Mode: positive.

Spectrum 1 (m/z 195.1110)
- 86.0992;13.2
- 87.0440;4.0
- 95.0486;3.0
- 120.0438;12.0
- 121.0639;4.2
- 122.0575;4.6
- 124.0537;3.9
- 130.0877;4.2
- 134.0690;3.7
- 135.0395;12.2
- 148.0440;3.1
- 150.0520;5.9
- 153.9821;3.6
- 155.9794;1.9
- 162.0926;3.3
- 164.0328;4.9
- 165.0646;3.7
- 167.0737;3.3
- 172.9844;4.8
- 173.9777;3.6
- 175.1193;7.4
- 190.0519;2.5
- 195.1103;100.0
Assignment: Ion formula C8H16N2NaO2+; adduct and structure open. Another ion of the same compound would help confirm this. RT = 1.5 min

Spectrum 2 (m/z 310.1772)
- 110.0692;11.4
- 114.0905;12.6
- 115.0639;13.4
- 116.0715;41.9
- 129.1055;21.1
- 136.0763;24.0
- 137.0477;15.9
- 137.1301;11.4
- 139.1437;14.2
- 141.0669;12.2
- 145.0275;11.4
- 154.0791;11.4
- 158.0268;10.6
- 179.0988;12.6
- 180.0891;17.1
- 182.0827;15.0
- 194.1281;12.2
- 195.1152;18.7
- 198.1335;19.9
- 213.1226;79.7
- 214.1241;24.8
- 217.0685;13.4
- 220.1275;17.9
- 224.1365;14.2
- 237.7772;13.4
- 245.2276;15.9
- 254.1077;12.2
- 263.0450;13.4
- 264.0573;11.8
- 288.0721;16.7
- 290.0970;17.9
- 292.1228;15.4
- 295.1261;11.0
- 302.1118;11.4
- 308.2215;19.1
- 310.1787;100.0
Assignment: Best ion formula, uncertain: C15H24N3O4+. A better scan would help confirm this. RT = 1.5 min

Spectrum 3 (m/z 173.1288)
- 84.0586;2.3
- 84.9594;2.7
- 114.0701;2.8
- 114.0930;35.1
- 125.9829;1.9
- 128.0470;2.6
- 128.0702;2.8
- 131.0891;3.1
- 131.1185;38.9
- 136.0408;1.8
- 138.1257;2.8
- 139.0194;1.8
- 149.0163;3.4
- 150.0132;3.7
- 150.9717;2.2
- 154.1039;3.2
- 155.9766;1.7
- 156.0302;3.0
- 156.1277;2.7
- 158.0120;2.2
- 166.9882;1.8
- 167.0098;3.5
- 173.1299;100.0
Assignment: Mass differences fit C2H2O to 131.1185. C8H17N2O2+; most likely C8H16N2O2 as [M+H]+. No structure assigned. A better scan would help confirm this. RT = 1.5 min

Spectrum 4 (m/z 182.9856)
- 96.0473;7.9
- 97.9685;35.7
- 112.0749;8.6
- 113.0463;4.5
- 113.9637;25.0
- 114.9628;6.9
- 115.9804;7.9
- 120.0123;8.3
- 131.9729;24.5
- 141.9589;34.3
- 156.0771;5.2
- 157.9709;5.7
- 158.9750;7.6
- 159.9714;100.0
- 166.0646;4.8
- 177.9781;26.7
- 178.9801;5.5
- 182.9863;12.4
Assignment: Likely inorganic or metal-containing ion. RT = 1.4 min

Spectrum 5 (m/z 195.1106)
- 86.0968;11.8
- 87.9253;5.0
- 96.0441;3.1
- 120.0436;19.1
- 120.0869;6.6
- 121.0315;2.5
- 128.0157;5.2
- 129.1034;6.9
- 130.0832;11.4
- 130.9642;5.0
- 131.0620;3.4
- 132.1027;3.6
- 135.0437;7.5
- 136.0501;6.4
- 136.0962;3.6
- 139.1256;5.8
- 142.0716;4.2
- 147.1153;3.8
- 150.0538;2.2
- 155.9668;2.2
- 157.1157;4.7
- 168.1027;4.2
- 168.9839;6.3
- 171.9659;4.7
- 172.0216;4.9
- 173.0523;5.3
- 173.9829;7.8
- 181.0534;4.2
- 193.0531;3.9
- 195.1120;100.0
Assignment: Mass differences fit C2H7N to 150.0538. Ion formula C8H16N2NaO2+; adduct and structure open. Another ion of the same compound would help confirm this. RT = 1.5 min

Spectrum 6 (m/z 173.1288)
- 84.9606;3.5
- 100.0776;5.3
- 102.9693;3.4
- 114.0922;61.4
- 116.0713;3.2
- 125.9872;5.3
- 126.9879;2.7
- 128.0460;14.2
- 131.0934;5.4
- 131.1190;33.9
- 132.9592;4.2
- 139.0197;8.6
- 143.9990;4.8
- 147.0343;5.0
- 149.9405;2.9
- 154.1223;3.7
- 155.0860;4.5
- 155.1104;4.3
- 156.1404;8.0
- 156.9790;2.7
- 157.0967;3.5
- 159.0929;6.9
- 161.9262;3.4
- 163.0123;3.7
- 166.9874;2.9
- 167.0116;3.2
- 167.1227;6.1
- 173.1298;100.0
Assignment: Mass differences fit C2H2O to 131.1190. Fragments: 157.0967 C7H13N2O2+, 131.1190 C6H15N2O+, 116.0713 C5H10NO2+, 114.0922 C6H12NO+. C8H17N2O2+; most likely C8H16N2O2 as [M+H]+. No structure assigned. RT = 1.5 min

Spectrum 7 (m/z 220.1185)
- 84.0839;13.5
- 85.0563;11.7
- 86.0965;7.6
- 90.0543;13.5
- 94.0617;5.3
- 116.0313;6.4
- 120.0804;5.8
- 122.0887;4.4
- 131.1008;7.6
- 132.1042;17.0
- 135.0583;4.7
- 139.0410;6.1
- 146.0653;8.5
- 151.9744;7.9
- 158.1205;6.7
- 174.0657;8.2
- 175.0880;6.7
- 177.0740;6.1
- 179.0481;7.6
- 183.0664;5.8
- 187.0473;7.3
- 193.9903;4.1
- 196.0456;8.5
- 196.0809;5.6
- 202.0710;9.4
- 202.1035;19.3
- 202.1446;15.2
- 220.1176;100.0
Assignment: Ion formula C9H18NO5+; adduct and structure open. A better scan would help confirm this. RT = 1.4 min

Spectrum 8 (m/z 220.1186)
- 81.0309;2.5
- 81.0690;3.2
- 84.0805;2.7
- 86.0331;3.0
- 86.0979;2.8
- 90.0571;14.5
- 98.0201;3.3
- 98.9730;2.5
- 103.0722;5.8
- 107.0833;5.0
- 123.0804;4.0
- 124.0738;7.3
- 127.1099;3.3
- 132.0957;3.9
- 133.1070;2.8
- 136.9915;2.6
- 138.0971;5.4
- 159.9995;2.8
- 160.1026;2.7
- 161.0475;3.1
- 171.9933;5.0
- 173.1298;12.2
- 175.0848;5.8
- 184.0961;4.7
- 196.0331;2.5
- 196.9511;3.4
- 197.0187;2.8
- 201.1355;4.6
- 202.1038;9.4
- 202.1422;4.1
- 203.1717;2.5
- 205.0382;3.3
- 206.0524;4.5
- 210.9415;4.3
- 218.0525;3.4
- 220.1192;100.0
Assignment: Fragments: 123.0804 C8H11O+, 84.0805 C5H10N+. Best ion formula, uncertain: C9H18NO5+. RT = 1.4 min

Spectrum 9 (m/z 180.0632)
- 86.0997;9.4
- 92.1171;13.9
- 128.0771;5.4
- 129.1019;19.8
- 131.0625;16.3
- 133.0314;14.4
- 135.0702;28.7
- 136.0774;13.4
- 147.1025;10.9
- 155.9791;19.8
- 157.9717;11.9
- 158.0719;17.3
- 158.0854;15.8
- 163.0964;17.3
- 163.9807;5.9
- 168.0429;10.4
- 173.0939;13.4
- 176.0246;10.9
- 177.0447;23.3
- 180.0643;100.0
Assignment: Ion formula C7H11NNaO3+; adduct and structure open. Another ion of the same compound would help confirm this. Some main peaks are unassigned, so the spectrum may be mixed. RT = 1.5 min

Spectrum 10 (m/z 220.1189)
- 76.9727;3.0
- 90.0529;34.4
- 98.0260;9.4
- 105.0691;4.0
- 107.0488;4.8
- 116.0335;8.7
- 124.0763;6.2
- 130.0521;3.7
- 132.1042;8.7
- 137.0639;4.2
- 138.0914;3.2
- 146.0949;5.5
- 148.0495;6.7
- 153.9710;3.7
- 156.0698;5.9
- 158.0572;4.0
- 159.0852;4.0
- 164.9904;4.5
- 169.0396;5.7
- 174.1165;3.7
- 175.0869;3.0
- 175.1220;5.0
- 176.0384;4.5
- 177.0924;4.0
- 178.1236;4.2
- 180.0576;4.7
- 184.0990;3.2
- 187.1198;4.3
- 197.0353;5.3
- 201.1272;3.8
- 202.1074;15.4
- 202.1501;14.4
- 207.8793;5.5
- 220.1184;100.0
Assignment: Peaks explained: 202.1074 C9H16NO4+, 138.0914 C8H12NO+, 124.0763 C7H10NO+, 107.0488 C7H7O+. Best ion formula, uncertain: C9H18NO5+. RT = 1.4 min

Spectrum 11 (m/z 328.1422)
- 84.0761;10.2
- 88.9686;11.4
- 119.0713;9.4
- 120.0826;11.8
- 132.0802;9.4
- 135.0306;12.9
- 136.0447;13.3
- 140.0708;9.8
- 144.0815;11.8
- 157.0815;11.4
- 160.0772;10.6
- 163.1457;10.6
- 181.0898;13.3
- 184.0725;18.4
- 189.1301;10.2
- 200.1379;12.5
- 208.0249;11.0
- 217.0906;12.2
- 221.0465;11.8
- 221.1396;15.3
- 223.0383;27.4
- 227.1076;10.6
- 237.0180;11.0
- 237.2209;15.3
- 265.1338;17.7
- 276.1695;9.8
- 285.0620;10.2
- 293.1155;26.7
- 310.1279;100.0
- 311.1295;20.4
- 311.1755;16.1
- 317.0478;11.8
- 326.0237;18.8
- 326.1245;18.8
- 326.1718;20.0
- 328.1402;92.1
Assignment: By mass alone: 144.0815 C10H10N+, 119.0713 C5H11O3+. No confident formula. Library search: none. RT = 1.4 min

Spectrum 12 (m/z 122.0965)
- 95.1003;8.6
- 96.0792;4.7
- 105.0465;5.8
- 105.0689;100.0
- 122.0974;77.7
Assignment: Ion formula C8H12N+; adduct and structure open. RT = 1.4 min

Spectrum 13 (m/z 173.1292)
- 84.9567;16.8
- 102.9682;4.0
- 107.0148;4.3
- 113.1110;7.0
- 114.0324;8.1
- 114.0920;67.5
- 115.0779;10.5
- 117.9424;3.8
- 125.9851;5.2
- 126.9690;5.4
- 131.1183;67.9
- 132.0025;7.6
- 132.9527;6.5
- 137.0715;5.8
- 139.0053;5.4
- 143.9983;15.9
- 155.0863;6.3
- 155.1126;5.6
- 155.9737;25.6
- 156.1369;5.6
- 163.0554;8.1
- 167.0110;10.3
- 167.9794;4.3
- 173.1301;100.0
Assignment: Mass differences fit C2H2O to 131.1183. Fragments: 131.1183 C6H15N2O+, 114.0920 C6H12NO+. Best ion formula, uncertain: C8H17N2O2+. RT = 1.4 min

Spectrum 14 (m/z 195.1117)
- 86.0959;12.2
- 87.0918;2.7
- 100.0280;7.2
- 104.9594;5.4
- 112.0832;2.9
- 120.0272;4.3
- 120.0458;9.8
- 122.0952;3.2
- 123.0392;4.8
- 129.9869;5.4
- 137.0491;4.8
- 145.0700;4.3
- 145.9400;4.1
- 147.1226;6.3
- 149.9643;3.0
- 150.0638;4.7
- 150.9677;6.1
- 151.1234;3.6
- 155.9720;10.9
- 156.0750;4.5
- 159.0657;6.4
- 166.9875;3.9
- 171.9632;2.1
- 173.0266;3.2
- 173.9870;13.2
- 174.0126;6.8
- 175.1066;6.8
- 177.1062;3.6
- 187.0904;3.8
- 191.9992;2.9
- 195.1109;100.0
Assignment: Mass differences fit HF to 175.1066, CO2 to 151.1234. By mass alone: 151.1234 C9H15N2+, 87.0918 C4H11N2+, 86.0959 C5H12N+. No confident formula. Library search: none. RT = 1.4 min

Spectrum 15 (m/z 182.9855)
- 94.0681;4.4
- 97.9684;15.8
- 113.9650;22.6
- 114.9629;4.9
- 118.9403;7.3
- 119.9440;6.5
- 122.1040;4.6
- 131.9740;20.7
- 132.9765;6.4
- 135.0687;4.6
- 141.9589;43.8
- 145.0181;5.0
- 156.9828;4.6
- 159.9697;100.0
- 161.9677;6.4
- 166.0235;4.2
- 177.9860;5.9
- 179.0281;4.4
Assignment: Likely inorganic or metal-containing ion. RT = 1.4 min

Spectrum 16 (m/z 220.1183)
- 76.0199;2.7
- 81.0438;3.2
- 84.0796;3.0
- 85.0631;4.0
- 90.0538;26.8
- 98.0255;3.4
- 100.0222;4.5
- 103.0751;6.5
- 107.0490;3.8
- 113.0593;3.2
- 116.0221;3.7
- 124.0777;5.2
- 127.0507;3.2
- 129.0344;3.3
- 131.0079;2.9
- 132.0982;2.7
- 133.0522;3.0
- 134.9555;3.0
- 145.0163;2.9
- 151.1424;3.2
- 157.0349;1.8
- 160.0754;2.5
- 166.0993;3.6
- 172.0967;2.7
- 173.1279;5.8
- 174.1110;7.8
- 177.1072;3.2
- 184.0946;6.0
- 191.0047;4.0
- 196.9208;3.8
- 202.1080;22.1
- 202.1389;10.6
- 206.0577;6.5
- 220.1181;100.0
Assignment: Mass differences fit H2O to 202.1080. Peaks explained: 202.1080 C9H16NO4+, 103.0751 C5H11O2+. Ion formula C9H18NO5+; adduct and structure open. RT = 1.5 min

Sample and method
Source: Mus musculus
Mass spectrometer: maXis
Study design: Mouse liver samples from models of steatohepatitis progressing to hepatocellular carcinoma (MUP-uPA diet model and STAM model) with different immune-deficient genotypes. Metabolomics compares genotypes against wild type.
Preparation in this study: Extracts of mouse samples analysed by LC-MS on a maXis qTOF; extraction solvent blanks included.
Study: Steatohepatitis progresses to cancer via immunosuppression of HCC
Keywords: HCC, NAFLD, NASH
